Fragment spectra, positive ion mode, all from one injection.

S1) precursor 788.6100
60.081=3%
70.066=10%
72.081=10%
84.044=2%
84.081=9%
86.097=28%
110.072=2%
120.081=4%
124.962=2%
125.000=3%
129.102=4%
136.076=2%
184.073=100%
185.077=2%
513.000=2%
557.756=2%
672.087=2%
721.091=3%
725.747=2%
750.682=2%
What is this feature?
Small ions: 86.097 C5H12N+, 84.081 C5H10N+, 72.081 C4H10N+, 70.066 C4H8N+. No formula scored well. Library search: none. RT 6.1 min.

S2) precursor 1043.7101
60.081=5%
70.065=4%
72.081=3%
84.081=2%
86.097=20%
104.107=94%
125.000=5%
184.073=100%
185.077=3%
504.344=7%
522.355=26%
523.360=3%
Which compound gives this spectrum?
Small ions: 104.107 C5H14NO+, 86.097 C5H12N+. No formula scored well. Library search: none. RT 6.4 min.

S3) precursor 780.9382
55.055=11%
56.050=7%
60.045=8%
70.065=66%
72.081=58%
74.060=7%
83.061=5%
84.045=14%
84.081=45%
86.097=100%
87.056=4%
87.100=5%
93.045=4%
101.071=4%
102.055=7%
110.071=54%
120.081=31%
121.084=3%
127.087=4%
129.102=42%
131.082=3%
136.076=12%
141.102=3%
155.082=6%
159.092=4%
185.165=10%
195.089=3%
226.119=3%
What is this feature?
Small ions: 155.082 C7H11N2O2+, 136.076 C8H10NO+, 129.102 C6H13N2O+, 120.081 C8H10N+, 110.071 C5H8N3+, 102.055 C4H8NO2+, 86.097 C5H12N+, 84.081 C5H10N+, 84.045 C4H6NO+, 83.061 C4H7N2+, 74.060 C3H8NO+, 72.081 C4H10N+, 70.065 C4H8N+, 60.045 C2H6NO+, 56.050 C3H6N+, 55.055 C4H7+. No formula scored well. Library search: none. RT 4.5 min.

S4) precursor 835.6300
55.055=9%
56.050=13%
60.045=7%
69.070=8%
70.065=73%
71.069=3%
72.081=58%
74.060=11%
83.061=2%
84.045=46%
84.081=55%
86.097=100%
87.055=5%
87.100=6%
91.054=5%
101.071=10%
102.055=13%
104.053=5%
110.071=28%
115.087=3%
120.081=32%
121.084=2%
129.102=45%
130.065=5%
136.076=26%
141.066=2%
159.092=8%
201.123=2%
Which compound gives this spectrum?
Small ions: 159.092 C10H11N2+, 136.076 C8H10NO+, 130.065 C9H8N+, 129.102 C6H13N2O+, 120.081 C8H10N+, 110.071 C5H8N3+, 102.055 C4H8NO2+, 101.071 C4H9N2O+, 86.097 C5H12N+, 84.081 C5H10N+, 84.045 C4H6NO+, 74.060 C3H8NO+, 72.081 C4H10N+, 70.065 C4H8N+, 69.070 C5H9+, 60.045 C2H6NO+, 56.050 C3H6N+, 55.055 C4H7+. No formula scored well. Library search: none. RT 4.5 min.

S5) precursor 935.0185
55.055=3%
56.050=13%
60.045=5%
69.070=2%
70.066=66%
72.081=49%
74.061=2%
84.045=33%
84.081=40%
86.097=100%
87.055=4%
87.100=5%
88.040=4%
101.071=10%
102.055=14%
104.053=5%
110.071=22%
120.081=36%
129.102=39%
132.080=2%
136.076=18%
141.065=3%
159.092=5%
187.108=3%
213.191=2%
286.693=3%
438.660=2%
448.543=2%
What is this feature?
Small ions: 159.092 C10H11N2+, 136.076 C8H10NO+, 129.102 C6H13N2O+, 120.081 C8H10N+, 110.071 C5H8N3+, 102.055 C4H8NO2+, 101.071 C4H9N2O+, 86.097 C5H12N+, 84.081 C5H10N+, 84.045 C4H6NO+, 72.081 C4H10N+, 70.066 C4H8N+. No formula scored well. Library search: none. RT 5.3 min.

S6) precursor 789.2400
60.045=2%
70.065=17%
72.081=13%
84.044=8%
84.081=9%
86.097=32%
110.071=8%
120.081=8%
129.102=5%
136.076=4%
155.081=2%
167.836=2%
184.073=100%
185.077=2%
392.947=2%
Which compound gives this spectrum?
Small ions: 120.081 C8H10N+, 110.071 C5H8N3+, 86.097 C5H12N+, 84.081 C5H10N+, 84.044 C4H6NO+, 72.081 C4H10N+, 70.065 C4H8N+. No formula scored well. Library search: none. RT 6.1 min.

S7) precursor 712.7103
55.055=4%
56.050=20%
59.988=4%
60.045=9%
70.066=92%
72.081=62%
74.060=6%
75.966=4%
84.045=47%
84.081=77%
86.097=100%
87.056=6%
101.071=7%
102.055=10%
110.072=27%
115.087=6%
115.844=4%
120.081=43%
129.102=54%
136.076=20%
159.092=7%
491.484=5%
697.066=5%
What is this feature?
Small ions: 159.092 C10H11N2+, 136.076 C8H10NO+, 129.102 C6H13N2O+, 120.081 C8H10N+, 115.087 C5H11N2O+, 110.072 C5H8N3+, 102.055 C4H8NO2+, 101.071 C4H9N2O+, 87.056 C3H7N2O+, 86.097 C5H12N+, 84.081 C5H10N+, 84.045 C4H6NO+, 74.060 C3H8NO+, 72.081 C4H10N+, 70.066 C4H8N+, 60.045 C2H6NO+. No formula scored well. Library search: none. RT 4.1 min.

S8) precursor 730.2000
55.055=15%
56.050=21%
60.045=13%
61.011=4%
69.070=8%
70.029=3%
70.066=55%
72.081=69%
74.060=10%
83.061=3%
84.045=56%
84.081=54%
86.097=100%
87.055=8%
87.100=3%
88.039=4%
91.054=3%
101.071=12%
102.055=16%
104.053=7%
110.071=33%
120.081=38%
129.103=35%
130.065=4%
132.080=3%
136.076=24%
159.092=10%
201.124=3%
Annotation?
Small ions: 159.092 C10H11N2+, 136.076 C8H10NO+, 129.103 C6H13N2O+, 120.081 C8H10N+, 110.071 C5H8N3+, 102.055 C4H8NO2+, 101.071 C4H9N2O+, 87.055 C3H7N2O+, 86.097 C5H12N+, 84.081 C5H10N+, 84.045 C4H6NO+, 74.060 C3H8NO+, 72.081 C4H10N+, 70.066 C4H8N+, 69.070 C5H9+, 60.045 C2H6NO+, 56.050 C3H6N+, 55.055 C4H7+. Tentative formulas, best first: C22H40N3O24+, score 0.08. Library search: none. RT 4.6 min.

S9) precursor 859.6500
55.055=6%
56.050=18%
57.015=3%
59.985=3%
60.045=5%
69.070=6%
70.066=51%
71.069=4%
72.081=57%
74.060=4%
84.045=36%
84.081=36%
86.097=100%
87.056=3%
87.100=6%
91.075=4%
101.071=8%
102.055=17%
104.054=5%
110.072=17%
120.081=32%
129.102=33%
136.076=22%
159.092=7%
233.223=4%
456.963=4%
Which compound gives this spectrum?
Small ions: 159.092 C10H11N2+, 136.076 C8H10NO+, 129.102 C6H13N2O+, 120.081 C8H10N+, 110.072 C5H8N3+, 102.055 C4H8NO2+, 101.071 C4H9N2O+, 86.097 C5H12N+, 84.081 C5H10N+, 84.045 C4H6NO+, 72.081 C4H10N+, 70.066 C4H8N+, 69.070 C5H9+, 60.045 C2H6NO+, 56.050 C3H6N+, 55.055 C4H7+. No formula scored well. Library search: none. RT 5.6 min.

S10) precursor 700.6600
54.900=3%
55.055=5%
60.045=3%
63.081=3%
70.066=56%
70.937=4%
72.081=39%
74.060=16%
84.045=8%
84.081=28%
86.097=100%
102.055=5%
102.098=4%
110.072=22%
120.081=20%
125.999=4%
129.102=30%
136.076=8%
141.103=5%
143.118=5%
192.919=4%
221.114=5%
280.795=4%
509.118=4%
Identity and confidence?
Small ions: 136.076 C8H10NO+, 120.081 C8H10N+, 102.055 C4H8NO2+, 86.097 C5H12N+, 84.081 C5H10N+, 84.045 C4H6NO+, 74.060 C3H8NO+, 72.081 C4H10N+, 70.066 C4H8N+. Tentative formulas, best first: C46H86NO3+, score 0.82. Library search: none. RT 5.2 min.

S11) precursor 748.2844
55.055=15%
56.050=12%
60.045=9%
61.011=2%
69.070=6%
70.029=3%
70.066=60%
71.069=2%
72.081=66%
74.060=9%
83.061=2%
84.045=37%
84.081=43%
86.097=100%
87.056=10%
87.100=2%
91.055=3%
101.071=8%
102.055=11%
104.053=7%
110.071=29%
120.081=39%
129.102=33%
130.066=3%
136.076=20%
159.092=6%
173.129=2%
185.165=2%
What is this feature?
Small ions: 159.092 C10H11N2+, 136.076 C8H10NO+, 129.102 C6H13N2O+, 120.081 C8H10N+, 110.071 C5H8N3+, 102.055 C4H8NO2+, 101.071 C4H9N2O+, 87.056 C3H7N2O+, 86.097 C5H12N+, 84.081 C5H10N+, 84.045 C4H6NO+, 74.060 C3H8NO+, 72.081 C4H10N+, 70.066 C4H8N+, 69.070 C5H9+, 60.045 C2H6NO+, 56.050 C3H6N+. No formula scored well. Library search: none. RT 4.6 min.

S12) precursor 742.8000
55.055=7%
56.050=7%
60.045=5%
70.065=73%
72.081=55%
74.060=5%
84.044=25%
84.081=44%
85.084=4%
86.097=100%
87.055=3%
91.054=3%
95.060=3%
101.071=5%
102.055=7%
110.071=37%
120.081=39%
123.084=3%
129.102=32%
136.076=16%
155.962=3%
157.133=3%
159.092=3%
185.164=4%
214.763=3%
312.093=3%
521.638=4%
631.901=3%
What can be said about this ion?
Small ions: 136.076 C8H10NO+, 129.102 C6H13N2O+, 120.081 C8H10N+, 110.071 C5H8N3+, 102.055 C4H8NO2+, 86.097 C5H12N+, 84.081 C5H10N+, 84.044 C4H6NO+, 74.060 C3H8NO+, 72.081 C4H10N+, 70.065 C4H8N+, 56.050 C3H6N+, 55.055 C4H7+. No formula scored well. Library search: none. RT 5.2 min.

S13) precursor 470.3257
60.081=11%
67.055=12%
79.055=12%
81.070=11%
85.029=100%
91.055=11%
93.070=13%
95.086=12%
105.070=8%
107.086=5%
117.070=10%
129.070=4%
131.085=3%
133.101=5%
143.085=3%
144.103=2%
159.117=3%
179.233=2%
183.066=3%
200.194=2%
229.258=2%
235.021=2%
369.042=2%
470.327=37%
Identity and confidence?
Tentatively the lipid CAR 22:7 (C29H43NO4, [M+H]+). Confidence 0.75. RT 6.3 min.
Assigned peaks: m/z 470.327 C29H44NO4+ (precursor); m/z 133.101 C10H13+; m/z 117.070 C9H9+; m/z 107.086 C8H11+; m/z 105.070 C8H9+; m/z 95.086 C7H11+; m/z 93.070 C7H9+; m/z 91.055 C7H7+; m/z 85.029 C4H5O2+; m/z 81.070 C6H9+; m/z 79.055 C6H7+; m/z 67.055 C5H7+; m/z 60.081 C3H10N+

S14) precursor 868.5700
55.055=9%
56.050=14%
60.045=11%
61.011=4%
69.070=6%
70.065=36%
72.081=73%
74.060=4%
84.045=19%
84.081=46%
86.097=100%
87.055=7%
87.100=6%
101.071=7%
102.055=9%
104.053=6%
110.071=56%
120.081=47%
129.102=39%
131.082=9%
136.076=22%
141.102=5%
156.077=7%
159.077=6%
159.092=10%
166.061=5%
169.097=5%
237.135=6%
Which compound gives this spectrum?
Small ions: 159.092 C10H11N2+, 159.077 C6H11N2O3+, 156.077 C6H10N3O2+, 136.076 C8H10NO+, 131.082 C5H11N2O2+, 129.102 C6H13N2O+, 120.081 C8H10N+, 110.071 C5H8N3+, 102.055 C4H8NO2+, 101.071 C4H9N2O+, 87.055 C3H7N2O+, 86.097 C5H12N+, 84.081 C5H10N+, 84.045 C4H6NO+, 72.081 C4H10N+, 70.065 C4H8N+, 69.070 C5H9+, 60.045 C2H6NO+, 56.050 C3H6N+, 55.055 C4H7+. No formula scored well. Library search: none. RT 4.7 min.

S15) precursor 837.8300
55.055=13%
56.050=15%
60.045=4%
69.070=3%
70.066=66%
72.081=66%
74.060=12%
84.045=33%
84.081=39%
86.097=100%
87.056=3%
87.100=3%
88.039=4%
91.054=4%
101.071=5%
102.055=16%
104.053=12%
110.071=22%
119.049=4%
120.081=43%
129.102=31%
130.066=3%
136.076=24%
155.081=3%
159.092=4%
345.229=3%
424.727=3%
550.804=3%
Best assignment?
Small ions: 136.076 C8H10NO+, 129.102 C6H13N2O+, 120.081 C8H10N+, 110.071 C5H8N3+, 102.055 C4H8NO2+, 101.071 C4H9N2O+, 86.097 C5H12N+, 84.081 C5H10N+, 84.045 C4H6NO+, 74.060 C3H8NO+, 72.081 C4H10N+, 70.066 C4H8N+, 56.050 C3H6N+. No formula scored well. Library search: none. RT 5.1 min.

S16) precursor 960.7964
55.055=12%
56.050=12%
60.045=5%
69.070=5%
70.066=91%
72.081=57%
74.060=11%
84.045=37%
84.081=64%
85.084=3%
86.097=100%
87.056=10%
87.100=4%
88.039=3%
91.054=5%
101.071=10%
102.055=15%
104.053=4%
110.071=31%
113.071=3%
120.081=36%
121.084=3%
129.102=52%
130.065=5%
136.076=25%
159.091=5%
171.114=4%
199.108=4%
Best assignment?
Small ions: 159.091 C10H11N2+, 136.076 C8H10NO+, 129.102 C6H13N2O+, 120.081 C8H10N+, 110.071 C5H8N3+, 102.055 C4H8NO2+, 101.071 C4H9N2O+, 87.056 C3H7N2O+, 86.097 C5H12N+, 84.081 C5H10N+, 84.045 C4H6NO+, 74.060 C3H8NO+, 72.081 C4H10N+, 70.066 C4H8N+, 69.070 C5H9+, 56.050 C3H6N+. No formula scored well. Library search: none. RT 4.5 min.

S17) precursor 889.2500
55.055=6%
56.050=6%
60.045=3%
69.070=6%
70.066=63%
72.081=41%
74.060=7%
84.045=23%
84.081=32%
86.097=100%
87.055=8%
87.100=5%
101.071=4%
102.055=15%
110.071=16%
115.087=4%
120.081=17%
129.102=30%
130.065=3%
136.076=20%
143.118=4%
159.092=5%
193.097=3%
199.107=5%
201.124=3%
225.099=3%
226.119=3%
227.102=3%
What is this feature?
Small ions: 136.076 C8H10NO+, 129.102 C6H13N2O+, 120.081 C8H10N+, 110.071 C5H8N3+, 102.055 C4H8NO2+, 87.055 C3H7N2O+, 86.097 C5H12N+, 84.081 C5H10N+, 84.045 C4H6NO+, 74.060 C3H8NO+, 72.081 C4H10N+, 70.066 C4H8N+, 69.070 C5H9+, 56.050 C3H6N+, 55.055 C4H7+. No formula scored well. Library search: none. RT 4.5 min.

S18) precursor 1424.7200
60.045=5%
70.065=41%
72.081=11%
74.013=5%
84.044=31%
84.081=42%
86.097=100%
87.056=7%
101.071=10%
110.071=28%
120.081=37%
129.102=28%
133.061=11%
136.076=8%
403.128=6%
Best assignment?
Small ions: 136.076 C8H10NO+, 129.102 C6H13N2O+, 120.081 C8H10N+, 110.071 C5H8N3+, 101.071 C4H9N2O+, 87.056 C3H7N2O+, 86.097 C5H12N+, 84.081 C5H10N+, 84.044 C4H6NO+, 72.081 C4H10N+, 70.065 C4H8N+, 60.045 C2H6NO+. No formula scored well. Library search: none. RT 5.0 min.

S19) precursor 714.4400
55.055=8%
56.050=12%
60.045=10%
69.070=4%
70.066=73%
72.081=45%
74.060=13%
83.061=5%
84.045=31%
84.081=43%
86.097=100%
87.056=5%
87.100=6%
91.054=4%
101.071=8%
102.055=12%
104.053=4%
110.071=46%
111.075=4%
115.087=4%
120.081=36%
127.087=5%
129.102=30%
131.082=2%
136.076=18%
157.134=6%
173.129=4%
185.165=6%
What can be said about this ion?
Small ions: 157.134 C8H17N2O+, 136.076 C8H10NO+, 129.102 C6H13N2O+, 120.081 C8H10N+, 110.071 C5H8N3+, 102.055 C4H8NO2+, 101.071 C4H9N2O+, 86.097 C5H12N+, 84.081 C5H10N+, 84.045 C4H6NO+, 74.060 C3H8NO+, 72.081 C4H10N+, 70.066 C4H8N+, 60.045 C2H6NO+, 56.050 C3H6N+, 55.055 C4H7+. Tentative formulas, best first: C33H60N7O10+, score 0.09. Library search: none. RT 4.6 min.

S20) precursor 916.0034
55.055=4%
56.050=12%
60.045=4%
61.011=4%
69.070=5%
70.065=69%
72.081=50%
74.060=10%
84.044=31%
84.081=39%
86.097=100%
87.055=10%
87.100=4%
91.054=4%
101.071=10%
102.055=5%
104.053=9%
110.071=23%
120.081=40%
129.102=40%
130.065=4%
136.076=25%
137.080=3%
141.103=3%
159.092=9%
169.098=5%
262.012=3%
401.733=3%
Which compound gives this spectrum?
Small ions: 159.092 C10H11N2+, 136.076 C8H10NO+, 129.102 C6H13N2O+, 120.081 C8H10N+, 110.071 C5H8N3+, 101.071 C4H9N2O+, 87.055 C3H7N2O+, 86.097 C5H12N+, 84.081 C5H10N+, 84.044 C4H6NO+, 74.060 C3H8NO+, 72.081 C4H10N+, 70.065 C4H8N+, 56.050 C3H6N+. No formula scored well. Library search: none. RT 5.0 min.

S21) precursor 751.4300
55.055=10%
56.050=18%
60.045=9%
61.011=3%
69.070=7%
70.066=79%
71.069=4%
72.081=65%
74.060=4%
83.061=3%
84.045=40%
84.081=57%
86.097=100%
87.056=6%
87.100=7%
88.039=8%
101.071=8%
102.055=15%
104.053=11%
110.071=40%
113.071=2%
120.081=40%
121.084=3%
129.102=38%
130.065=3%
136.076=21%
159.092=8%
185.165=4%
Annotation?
Small ions: 159.092 C10H11N2+, 136.076 C8H10NO+, 129.102 C6H13N2O+, 120.081 C8H10N+, 110.071 C5H8N3+, 102.055 C4H8NO2+, 101.071 C4H9N2O+, 88.039 C3H6NO2+, 87.056 C3H7N2O+, 86.097 C5H12N+, 84.081 C5H10N+, 84.045 C4H6NO+, 72.081 C4H10N+, 70.066 C4H8N+, 69.070 C5H9+, 60.045 C2H6NO+. No formula scored well. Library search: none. RT 4.6 min.

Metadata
Species: Mus musculus
MS platform: Q Exactive
Preparation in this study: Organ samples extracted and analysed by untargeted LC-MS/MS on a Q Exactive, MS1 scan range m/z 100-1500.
Sample metadata: material: brain; sex: female
Data set: ABX 3D Mouse Plates 22-28
Accession: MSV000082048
